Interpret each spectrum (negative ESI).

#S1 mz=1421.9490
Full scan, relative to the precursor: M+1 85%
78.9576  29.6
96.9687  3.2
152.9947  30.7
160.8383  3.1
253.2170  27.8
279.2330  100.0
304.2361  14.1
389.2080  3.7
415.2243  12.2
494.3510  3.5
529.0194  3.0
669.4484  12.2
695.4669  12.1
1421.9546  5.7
Best ion formula, uncertain: C79H139O17P2-. This spectrum alone may not be enough to confirm it. RT 482 s. Collision energy 30.
Annotated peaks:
  m/z 253.2170 C16H29O2-
  m/z 279.2330 C18H31O2-
  m/z 415.2243 C21H36O6P-
  m/z 1421.9546 C79H139O17P2- precursor

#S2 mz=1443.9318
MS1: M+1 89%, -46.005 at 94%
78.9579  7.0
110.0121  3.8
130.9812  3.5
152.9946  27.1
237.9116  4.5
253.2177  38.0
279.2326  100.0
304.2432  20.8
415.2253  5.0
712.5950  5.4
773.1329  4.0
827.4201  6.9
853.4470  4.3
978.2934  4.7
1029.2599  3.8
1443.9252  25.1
Best ion formula, uncertain: C79H138NaO17P2-. This ion alone may not settle the call. RT 482 s. Collision energy 30.
Annotated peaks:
  m/z 253.2177 C16H29O2-
  m/z 279.2326 C18H31O2-
  m/z 1443.9252 C79H138NaO17P2- precursor

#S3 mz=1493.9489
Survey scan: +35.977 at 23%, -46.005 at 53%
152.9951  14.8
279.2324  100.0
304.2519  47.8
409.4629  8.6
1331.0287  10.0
Best ion formula, uncertain: C83H140NaO17P2-. This ion alone may not settle the call. RT 482 s. Collision energy 30.
Annotated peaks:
  m/z 279.2324 C18H31O2-

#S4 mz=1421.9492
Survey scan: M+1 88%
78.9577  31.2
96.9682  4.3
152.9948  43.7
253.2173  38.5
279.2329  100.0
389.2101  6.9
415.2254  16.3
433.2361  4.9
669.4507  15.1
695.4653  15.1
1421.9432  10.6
C79H139O17P2-; most likely C79H140O17P2 as [M-H]-. No structure assigned. Likely class: Glycerophospholipids. RT 484 s. Collision energy 30.
Annotated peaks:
  m/z 152.9948 C3H6O5P-
  m/z 253.2173 C16H29O2-
  m/z 279.2329 C18H31O2-
  m/z 389.2101 C19H34O6P-
  m/z 415.2254 C21H36O6P-
  m/z 433.2361 C21H38O7P-
  m/z 1421.9432 C79H139O17P2- precursor

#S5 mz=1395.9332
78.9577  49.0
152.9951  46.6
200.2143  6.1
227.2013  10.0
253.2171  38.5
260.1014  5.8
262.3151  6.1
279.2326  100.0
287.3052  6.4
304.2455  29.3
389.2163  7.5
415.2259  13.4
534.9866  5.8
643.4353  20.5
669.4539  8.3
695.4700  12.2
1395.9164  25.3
Best ion formula, uncertain: C77H137O17P2-. RT 485 s. Collision energy 30.
Annotated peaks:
  m/z 152.9951 C3H6O5P-
  m/z 227.2013 C14H27O2-
  m/z 253.2171 C16H29O2-
  m/z 279.2326 C18H31O2-

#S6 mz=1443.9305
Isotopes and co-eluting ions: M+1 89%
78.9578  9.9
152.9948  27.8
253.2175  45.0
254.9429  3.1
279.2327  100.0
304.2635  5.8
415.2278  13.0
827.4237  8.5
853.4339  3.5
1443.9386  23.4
Best ion formula, uncertain: C79H138NaO17P2-. This ion alone may not settle the call. RT 487 s. Collision energy 30.
Annotated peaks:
  m/z 253.2175 C16H29O2-
  m/z 279.2327 C18H31O2-
  m/z 415.2278 C28H31O3-
  m/z 1443.9386 C79H138NaO17P2- precursor

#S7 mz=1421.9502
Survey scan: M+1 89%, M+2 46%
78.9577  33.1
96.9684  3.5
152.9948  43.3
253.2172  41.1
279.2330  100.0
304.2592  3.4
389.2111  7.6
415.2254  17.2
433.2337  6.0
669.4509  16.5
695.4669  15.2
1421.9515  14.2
Best ion formula, uncertain: C79H139O17P2-. This scan alone may not settle the call. RT 488 s. Collision energy 30.
Annotated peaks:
  m/z 152.9948 C3H6O5P-
  m/z 253.2172 C16H29O2-
  m/z 279.2330 C18H31O2-
  m/z 415.2254 C21H36O6P-
  m/z 1421.9515 C79H139O17P2- precursor

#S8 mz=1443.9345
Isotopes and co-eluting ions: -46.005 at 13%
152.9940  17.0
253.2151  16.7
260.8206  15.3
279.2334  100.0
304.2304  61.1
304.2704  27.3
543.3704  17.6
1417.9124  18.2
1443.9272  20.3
Best ion formula, uncertain: C79H138NaO17P2-. This ion alone may not settle the call. RT 489 s. Collision energy 30.
Annotated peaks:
  m/z 152.9940 CH7NaO5P-
  m/z 253.2151 C14H30NaO2-
  m/z 279.2334 C18H31O2-
  m/z 1443.9272 C79H138NaO17P2- precursor

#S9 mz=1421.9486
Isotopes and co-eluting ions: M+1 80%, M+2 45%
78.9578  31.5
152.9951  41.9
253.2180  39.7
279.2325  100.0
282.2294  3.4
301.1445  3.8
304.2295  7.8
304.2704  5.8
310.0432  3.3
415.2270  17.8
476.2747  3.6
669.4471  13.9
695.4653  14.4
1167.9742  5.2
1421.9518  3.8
C79H139O17P2-; most likely C79H140O17P2 as [M-H]-. No structure assigned. RT 491 s. Collision energy 30.
Annotated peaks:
  m/z 152.9951 C3H6O5P-
  m/z 253.2180 C16H29O2-
  m/z 279.2325 C18H31O2-
  m/z 1421.9518 C79H139O17P2- precursor

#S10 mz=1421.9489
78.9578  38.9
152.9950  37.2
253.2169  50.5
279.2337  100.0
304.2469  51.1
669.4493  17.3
Best ion formula, uncertain: C79H139O17P2-. Likely class: Glycerophospholipids. This scan alone may not settle the call. RT 493 s. Collision energy 30.
Annotated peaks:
  m/z 152.9950 C3H6O5P-
  m/z 253.2169 C16H29O2-
  m/z 279.2337 C18H31O2-

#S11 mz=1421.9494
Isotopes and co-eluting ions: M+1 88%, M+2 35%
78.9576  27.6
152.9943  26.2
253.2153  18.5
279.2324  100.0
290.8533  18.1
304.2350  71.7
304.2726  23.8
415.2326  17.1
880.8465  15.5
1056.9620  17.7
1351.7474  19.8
Best ion formula, uncertain: C79H139O17P2-. This scan alone may not settle the call. RT 495 s. Collision energy 30.

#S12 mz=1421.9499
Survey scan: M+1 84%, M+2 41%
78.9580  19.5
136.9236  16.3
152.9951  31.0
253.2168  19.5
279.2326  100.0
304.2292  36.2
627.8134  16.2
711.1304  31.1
Best ion formula, uncertain: C79H139O17P2-. This scan alone may not settle the call. RT 497 s. Collision energy 30.
Annotated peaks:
  m/z 152.9951 C3H6O5P-
  m/z 253.2168 C16H29O2-
  m/z 279.2326 C18H31O2-

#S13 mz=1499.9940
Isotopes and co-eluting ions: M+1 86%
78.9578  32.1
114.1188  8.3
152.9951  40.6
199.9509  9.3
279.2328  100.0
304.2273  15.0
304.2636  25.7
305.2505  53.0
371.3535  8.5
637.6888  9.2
Tentatively the lipid CL 76:10 (C85H146O17P2, [M-H]-). This scan alone may not settle the call. RT 500 s. Collision energy 30.
Annotated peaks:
  m/z 152.9951 C3H6O5P-
  m/z 279.2328 C18H31O2-
  m/z 371.3535 C23H47O3-

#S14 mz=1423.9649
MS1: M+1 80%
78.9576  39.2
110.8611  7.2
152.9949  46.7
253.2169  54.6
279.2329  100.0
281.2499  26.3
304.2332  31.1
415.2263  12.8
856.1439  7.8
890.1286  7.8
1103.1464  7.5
C79H141O17P2-; most likely C79H142O17P2 as [M-H]-. No structure assigned. RT 502 s. Collision energy 30.
Annotated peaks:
  m/z 152.9949 C3H6O5P-
  m/z 253.2169 C16H29O2-
  m/z 279.2329 C18H31O2-

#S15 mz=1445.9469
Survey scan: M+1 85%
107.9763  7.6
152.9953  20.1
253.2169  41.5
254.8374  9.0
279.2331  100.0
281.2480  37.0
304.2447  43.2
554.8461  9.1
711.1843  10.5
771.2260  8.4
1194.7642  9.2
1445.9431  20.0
C79H140NaO17P2-; most likely C79H142O17P2 as [M+Na-2H]-. No structure assigned. This ion alone may not settle the call. RT 503 s. Collision energy 30.
Annotated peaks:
  m/z 253.2169 C16H29O2-
  m/z 279.2331 C18H31O2-
  m/z 1445.9431 C79H140NaO17P2- precursor

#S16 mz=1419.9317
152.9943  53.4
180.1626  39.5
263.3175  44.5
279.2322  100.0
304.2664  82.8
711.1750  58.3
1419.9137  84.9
Best ion formula, uncertain: C77H138NaO17P2-. This ion alone may not settle the call. RT 503 s. Collision energy 30.

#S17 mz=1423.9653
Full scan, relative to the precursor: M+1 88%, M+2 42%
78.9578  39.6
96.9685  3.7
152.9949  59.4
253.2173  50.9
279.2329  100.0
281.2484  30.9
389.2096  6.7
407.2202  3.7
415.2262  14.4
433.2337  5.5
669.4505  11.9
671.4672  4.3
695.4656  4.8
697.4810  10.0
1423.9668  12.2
C79H141O17P2-; most likely C79H142O17P2 as [M-H]-. No structure assigned. RT 504 s. Collision energy 30.
Annotated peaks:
  m/z 152.9949 C3H6O5P-
  m/z 253.2173 C16H29O2-
  m/z 279.2329 C18H31O2-
  m/z 389.2096 C19H34O6P-
  m/z 1423.9668 C79H141O17P2- precursor

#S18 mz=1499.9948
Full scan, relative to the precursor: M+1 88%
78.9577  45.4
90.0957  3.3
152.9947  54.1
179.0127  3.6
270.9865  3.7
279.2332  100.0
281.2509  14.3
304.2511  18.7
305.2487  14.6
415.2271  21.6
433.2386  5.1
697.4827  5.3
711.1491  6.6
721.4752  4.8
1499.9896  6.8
Tentatively the lipid CL 76:10 (C85H146O17P2, [M-H]-). This scan alone may not settle the call. RT 504 s. Collision energy 30.
Annotated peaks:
  m/z 279.2332 C18H31O2-
  m/z 305.2487 C20H33O2-
  m/z 433.2386 C28H33O4-
  m/z 1499.9896 C85H145O17P2- precursor

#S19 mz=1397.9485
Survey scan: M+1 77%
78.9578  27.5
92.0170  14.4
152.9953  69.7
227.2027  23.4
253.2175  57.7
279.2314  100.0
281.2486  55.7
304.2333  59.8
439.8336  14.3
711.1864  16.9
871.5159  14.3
Best ion formula, uncertain: C77H139O17P2-. This scan alone may not settle the call. RT 506 s. Collision energy 30.
Annotated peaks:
  m/z 152.9953 C3H6O5P-
  m/z 253.2175 C16H29O2-

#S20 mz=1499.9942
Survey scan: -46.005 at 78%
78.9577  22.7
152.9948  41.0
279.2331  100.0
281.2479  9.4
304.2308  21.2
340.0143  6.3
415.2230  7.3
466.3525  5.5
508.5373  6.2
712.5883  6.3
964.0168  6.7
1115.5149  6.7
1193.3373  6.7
Best ion formula, uncertain: C85H145O17P2-. This scan alone may not settle the call. RT 507 s. Collision energy 30.
Annotated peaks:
  m/z 152.9948 C3H6O5P-
  m/z 279.2331 C18H31O2-

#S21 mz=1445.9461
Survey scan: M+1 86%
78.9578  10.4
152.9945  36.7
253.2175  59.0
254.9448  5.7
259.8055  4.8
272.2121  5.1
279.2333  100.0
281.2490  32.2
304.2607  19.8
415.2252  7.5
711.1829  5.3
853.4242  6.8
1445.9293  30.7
C79H140NaO17P2-; most likely C79H142O17P2 as [M+Na-2H]-. No structure assigned. Likely class: Glycerophospholipids. This ion alone may not settle the call. RT 507 s. Collision energy 30.
Annotated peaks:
  m/z 253.2175 C16H29O2-
  m/z 254.9448 C3H6NaO8P2-
  m/z 279.2333 C18H31O2-
  m/z 1445.9293 C79H140NaO17P2- precursor

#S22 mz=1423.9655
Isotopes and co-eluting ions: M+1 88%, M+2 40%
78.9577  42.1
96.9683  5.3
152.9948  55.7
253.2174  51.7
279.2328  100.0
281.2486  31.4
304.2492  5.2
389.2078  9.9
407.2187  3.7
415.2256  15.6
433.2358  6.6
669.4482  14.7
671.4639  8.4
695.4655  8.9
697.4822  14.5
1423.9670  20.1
C79H141O17P2-; most likely C79H142O17P2 as [M-H]-. No structure assigned. Likely class: Glycerophospholipids. RT 508 s. Collision energy 30.
Annotated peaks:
  m/z 152.9948 C3H6O5P-
  m/z 253.2174 C16H29O2-
  m/z 279.2328 C18H31O2-
  m/z 415.2256 C21H36O6P-
  m/z 433.2358 C21H38O7P-
  m/z 1423.9670 C79H141O17P2- precursor

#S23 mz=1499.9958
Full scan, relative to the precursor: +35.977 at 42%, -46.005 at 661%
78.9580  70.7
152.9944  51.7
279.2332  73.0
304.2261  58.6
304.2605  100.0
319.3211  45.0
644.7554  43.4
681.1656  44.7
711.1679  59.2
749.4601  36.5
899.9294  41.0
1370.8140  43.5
Best ion formula, uncertain: C85H145O17P2-. RT 509 s. Collision energy 30.

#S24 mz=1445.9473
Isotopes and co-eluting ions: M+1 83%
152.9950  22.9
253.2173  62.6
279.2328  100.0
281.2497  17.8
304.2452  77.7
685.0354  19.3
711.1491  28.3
C79H140NaO17P2-; most likely C79H142O17P2 as [M+Na-2H]-. No structure assigned. This ion alone may not settle the call. RT 509 s. Collision energy 30.
Annotated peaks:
  m/z 253.2173 C16H29O2-
  m/z 279.2328 C18H31O2-

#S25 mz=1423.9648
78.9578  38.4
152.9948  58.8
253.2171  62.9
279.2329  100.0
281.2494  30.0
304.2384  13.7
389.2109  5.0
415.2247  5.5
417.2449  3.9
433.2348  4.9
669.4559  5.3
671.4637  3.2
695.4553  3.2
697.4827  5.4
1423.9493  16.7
C79H141O17P2-; most likely C79H142O17P2 as [M-H]-. No structure assigned. RT 510 s. Collision energy 30.
Annotated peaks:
  m/z 253.2171 C16H29O2-
  m/z 279.2329 C18H31O2-
  m/z 415.2247 C21H36O6P-
  m/z 433.2348 C21H38O7P-
  m/z 1423.9493 C79H141O17P2- precursor

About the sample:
Source: Homo sapiens
Mass spectrometer: Thermo Q Exactive HF hybrid Orbitrap
This injection: genotype: HADHA mutant; method: reversed phase C18, negative mode; material: iPSC-derived cardiomyocytes; time: 6 days; mass range: highmz; treatment: fatty acid supplementation
Study: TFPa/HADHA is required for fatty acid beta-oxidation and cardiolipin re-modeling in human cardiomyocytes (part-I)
